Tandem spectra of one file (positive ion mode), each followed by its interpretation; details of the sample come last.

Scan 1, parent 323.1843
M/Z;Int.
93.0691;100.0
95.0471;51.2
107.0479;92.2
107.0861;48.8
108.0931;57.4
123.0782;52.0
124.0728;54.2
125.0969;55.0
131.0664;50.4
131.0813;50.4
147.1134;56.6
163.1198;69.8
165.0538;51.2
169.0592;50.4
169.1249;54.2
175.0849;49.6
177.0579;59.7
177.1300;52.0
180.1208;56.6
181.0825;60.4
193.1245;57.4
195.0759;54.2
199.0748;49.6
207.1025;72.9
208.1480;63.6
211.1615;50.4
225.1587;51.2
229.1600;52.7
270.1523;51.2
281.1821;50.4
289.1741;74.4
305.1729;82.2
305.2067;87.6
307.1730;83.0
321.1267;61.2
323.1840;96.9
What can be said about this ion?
Ion formula probably C16H28NaO5+. Another ion of the same compound would help confirm this. Some main peaks are unassigned, so the spectrum may be mixed. Eluted at 3.7 min.

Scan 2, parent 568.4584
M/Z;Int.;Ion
93.0673;13.4;
119.0868;13.2;
124.9535;13.6;
125.0602;30.5;C7H9O2+
133.0891;14.0;C9H11N+•
153.0913;25.8;C9H13O2+
154.1022;14.0;
167.1073;37.1;C10H15O2+
169.0839;13.6;
183.1032;62.5;C13H13N+•
184.1092;13.2;
195.1020;31.1;C11H15O3+
209.0094;19.8;
213.1140;17.1;C14H15NO+•
221.2278;12.8;
232.1260;12.6;C18H16+•
236.1745;14.0;
251.1265;16.1;C14H19O4+
259.1646;12.6;
271.1859;14.6;
277.1822;47.2;C20H23N+•
279.2233;21.9;
287.1800;13.4;C22H23+
295.1898;100.0;C17H27O4+
296.1931;40.2;
301.7026;14.4;
315.1627;15.1;
322.1964;16.5;
365.1013;15.7;
371.2310;21.4;C19H33NO6+•
431.2535;13.8;
436.0054;14.6;
442.2955;15.5;
553.4240;27.8;
565.4401;14.6;
568.4631;13.0;C33H62NO6+ (precursor)
Which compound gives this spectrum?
Ion formula probably C33H62NO6+. Eluted at 8.9 min.

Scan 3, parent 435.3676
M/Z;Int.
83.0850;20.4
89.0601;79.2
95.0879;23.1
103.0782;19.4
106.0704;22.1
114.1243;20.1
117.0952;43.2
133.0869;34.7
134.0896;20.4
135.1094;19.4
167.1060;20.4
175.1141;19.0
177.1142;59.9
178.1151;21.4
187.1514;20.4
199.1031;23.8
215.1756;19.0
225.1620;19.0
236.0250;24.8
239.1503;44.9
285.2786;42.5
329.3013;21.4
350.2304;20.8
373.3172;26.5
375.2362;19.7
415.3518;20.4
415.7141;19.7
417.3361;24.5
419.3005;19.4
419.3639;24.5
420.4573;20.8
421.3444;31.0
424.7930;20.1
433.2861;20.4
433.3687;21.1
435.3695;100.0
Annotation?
Ion formula probably C24H51O6+. Some main peaks are unassigned, so the spectrum may be mixed. Eluted at 7.5 min.

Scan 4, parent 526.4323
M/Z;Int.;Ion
89.0593;12.4;
97.0985;2.1;
109.1013;2.0;
111.1152;2.4;
113.1320;2.7;
125.1312;2.6;
127.1498;2.8;
131.0713;2.4;
133.0859;31.7;
134.0889;3.9;
145.1025;2.3;
177.1130;26.0;
178.1178;2.3;
183.2070;2.5;
195.1241;4.4;
210.1146;2.2;
221.1382;4.5;
227.1284;4.8;C12H19O4+
245.1385;3.6;C12H21O5+
254.1427;2.3;
265.1630;4.3;C12H25O6+
271.2644;4.0;C17H35O2+
315.2891;6.3;
327.2026;14.0;C14H31O8+ loss of C13H29N
328.2018;4.5;
353.2156;2.7;
436.7715;2.9;
507.3737;4.4;
509.4053;67.4;C27H57O8+ loss of NH3
510.4086;15.7;
510.4671;4.3;
511.4077;5.3;
516.8349;2.5;
524.4197;4.4;
526.4328;100.0;C27H60NO8+ (precursor)
Which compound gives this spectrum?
Ion C27H60NO8+, likely [M+NH4]+ of C27H56O8; structure open. Likely class: Organooxygen compounds. Eluted at 6.6 min.
Possible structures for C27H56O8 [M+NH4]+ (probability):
CCCCCCCCCCCCCOCCOCCOCCOCCOCCOCCOCCO 11%
CC(C)CCCCCCCCCCOCCOCCOCCOCCOCCOCCOCCO 11%
not listed 78%

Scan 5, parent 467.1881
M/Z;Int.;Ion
93.0710;7.5;
103.0761;4.5;C5H11O2+
109.0998;7.0;
135.1167;12.8;C10H15+
145.0502;11.0;C6H9O4+
152.9395;4.2;
153.1272;72.6;C10H17O+
154.1337;4.4;
157.0923;4.8;
171.1541;4.0;
173.0341;4.3;
174.1340;5.9;
177.0552;4.1;C10H9O3+
181.0477;5.7;C7H10NaO4+
184.0740;7.1;
211.0777;4.5;
211.1470;4.7;
224.0981;4.1;
225.1115;4.4;C12H17O4+
225.1766;3.9;
231.1728;4.1;C14H24NaO+
233.1293;4.1;
248.1038;5.0;
251.1225;6.3;
259.0882;4.1;
267.0969;3.9;
267.1190;7.1;C12H20NaO5+
268.1694;4.6;
283.1527;10.5;
295.1028;6.1;C11H19O9+ loss of C10H13NaO
297.0317;4.2;
311.1353;3.9;C12H23O9+ loss of C9H9NaO
437.1721;4.1;
460.2150;4.1;
465.1910;7.2;
467.1910;100.0;C21H32NaO10+ (precursor)
Best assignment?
Tentatively dihydrophaseic acid 4-O-glucoside, CC(C=CC1(O)C2(C)COC1(C)CC(OC1OC(CO)C(O)C(O)C1O)C2)=CC(=O)O or a related isomer (C21H32O10, [M+Na]+). Another ion of the same compound would help confirm this. Eluted at 2.6 min.

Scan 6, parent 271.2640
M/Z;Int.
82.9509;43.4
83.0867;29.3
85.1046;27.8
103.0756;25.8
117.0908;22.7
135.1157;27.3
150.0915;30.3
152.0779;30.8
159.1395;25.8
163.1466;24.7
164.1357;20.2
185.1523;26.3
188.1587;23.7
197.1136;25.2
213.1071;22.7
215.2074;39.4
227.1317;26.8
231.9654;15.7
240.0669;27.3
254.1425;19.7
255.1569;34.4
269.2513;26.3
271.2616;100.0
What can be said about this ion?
Ion C17H35O2+, likely [M+H]+ of C17H34O2; structure open. Some main peaks are unassigned, so the spectrum may be mixed. Eluted at 8.0 min.

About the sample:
Organism or sample type: Homo sapiens
MS platform: maXis
Preparation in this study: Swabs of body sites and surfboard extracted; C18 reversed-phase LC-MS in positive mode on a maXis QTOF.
Material: skin swab: Foot
Method: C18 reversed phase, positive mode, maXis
Project: Surferbiome Ireland
